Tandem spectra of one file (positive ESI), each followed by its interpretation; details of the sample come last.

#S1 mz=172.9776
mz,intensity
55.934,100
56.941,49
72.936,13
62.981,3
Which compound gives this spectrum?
Reads as inorganic or metal-containing ion. (p = 0.80). RT 0.4 min.

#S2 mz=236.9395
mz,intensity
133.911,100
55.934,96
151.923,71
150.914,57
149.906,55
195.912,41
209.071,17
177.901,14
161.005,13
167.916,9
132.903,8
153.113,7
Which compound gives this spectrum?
Reads as inorganic or metal-containing ion. (p = 0.80). RT 0.4 min.

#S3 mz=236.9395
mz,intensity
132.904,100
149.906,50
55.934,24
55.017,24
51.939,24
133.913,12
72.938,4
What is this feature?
Reads as inorganic or metal-containing ion. (p = 0.80). RT 0.4 min.

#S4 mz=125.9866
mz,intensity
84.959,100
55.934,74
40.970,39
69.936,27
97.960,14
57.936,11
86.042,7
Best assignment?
Reads as inorganic or metal-containing ion. (p = 0.80). RT 0.4 min.

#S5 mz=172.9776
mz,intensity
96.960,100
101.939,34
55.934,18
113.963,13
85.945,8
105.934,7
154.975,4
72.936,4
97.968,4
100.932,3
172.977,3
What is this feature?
Reads as inorganic or metal-containing ion. (p = 0.80). RT 0.4 min.

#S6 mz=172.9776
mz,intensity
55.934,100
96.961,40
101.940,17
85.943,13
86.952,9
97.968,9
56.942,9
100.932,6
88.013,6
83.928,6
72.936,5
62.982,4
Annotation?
Reads as inorganic or metal-containing ion. (p = 0.80). RT 0.4 min.

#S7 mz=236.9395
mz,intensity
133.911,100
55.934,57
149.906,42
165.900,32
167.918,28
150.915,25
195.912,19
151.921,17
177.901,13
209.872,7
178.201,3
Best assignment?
Reads as inorganic or metal-containing ion. (p = 0.80). RT 0.4 min.

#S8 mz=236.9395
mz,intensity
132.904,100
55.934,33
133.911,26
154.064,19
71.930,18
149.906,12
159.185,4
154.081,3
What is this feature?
Reads as inorganic or metal-containing ion. (p = 0.80). RT 0.4 min.

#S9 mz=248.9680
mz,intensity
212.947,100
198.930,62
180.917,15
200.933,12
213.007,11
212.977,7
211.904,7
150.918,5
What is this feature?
Reads as inorganic or metal-containing ion. (p = 0.80). RT 0.4 min.

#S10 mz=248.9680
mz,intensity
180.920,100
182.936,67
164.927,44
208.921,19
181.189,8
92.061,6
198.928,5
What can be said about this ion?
Reads as inorganic or metal-containing ion. (p = 0.80). RT 0.4 min.

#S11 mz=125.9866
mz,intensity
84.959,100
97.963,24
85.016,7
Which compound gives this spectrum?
Reads as inorganic or metal-containing ion. A better scan would help confirm this. (p = 0.76). RT 0.4 min.

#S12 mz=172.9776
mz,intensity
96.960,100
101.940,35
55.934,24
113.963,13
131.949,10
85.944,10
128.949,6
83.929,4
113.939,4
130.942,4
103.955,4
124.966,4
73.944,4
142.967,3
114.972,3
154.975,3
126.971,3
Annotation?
Reads as inorganic or metal-containing ion. (p = 0.80). RT 0.4 min.

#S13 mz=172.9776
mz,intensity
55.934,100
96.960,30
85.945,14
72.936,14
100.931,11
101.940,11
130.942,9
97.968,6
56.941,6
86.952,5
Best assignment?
Reads as inorganic or metal-containing ion. (p = 0.80). RT 0.4 min.

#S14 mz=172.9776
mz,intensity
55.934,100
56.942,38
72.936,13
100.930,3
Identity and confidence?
Reads as inorganic or metal-containing ion. (p = 0.80). RT 0.4 min.

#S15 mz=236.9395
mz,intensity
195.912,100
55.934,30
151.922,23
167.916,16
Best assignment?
Reads as inorganic or metal-containing ion. (p = 0.80). RT 0.4 min.

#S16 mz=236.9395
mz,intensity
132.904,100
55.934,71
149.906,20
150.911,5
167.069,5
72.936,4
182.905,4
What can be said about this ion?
Reads as inorganic or metal-containing ion. (p = 0.80). RT 0.4 min.

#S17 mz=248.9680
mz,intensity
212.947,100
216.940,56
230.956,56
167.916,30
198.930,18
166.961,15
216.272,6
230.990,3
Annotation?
Reads as inorganic or metal-containing ion. (p = 0.80). RT 0.4 min.

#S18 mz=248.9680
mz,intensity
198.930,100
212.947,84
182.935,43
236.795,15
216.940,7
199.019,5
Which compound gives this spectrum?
Reads as inorganic or metal-containing ion. (p = 0.80). RT 0.4 min.

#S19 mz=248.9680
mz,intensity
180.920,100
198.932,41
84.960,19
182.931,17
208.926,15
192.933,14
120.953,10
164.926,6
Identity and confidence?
Reads as inorganic or metal-containing ion. (p = 0.80). RT 0.4 min.

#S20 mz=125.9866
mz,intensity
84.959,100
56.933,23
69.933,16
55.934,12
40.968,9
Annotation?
Reads as inorganic or metal-containing ion. (p = 0.80). RT 0.4 min.

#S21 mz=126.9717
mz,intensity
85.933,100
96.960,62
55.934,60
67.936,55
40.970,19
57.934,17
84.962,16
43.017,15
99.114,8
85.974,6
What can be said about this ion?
Tentative composition C3H5Cl2O+. A better scan would help confirm this. (p = 0.53). RT 0.4 min.
Chance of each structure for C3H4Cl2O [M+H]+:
- 18% Bis(chloromethyl) ketone, O=C(CCl)CCl
- 82% something else
Assigned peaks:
- 43.017 = C2H3O+
- 84.962 = CH3Cl2+
- 96.960 = C2H3Cl2+

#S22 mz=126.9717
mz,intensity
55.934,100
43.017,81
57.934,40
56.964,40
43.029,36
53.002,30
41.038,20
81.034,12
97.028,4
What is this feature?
Reads as inorganic or metal-containing ion. (p = 0.80). RT 0.4 min.

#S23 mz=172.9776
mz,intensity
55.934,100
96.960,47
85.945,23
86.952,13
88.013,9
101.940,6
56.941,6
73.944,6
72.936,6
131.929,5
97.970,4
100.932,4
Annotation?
Reads as inorganic or metal-containing ion. (p = 0.80). RT 0.4 min.

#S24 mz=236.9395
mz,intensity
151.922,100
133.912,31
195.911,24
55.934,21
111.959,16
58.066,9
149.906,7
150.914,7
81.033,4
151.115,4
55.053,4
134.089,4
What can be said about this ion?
Reads as inorganic or metal-containing ion. (p = 0.80). RT 0.5 min.

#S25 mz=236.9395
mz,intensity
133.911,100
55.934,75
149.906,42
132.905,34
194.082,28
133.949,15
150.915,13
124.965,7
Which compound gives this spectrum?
Reads as inorganic or metal-containing ion. (p = 0.80). RT 0.5 min.

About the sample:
The study covers: Aspergillus parvulus, Aspergillus christenseniae, Talaromyces islandicus, Penicillium cf. griseofulvum
Acquired on: 6545 Q-TOF LC/MS
Title: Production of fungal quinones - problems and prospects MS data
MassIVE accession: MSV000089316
